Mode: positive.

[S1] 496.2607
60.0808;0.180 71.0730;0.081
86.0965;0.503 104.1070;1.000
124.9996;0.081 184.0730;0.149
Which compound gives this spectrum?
Formula candidates: C29H39NO4P+ 0.71. Top candidate: [M+H]+ of C29H38NO4P. Assuming C29H39NO4P+: assigned ions: 184.0730 C5H15NO4P+, 124.9996 C2H6O4P+, 104.1070 C5H14NO+, 86.0965 C5H12N+, 60.0808 C3H10N+. Retention 959 s.

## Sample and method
Organism or sample type: Homo sapiens
Acquired on: Orbitrap Eclipse
Material: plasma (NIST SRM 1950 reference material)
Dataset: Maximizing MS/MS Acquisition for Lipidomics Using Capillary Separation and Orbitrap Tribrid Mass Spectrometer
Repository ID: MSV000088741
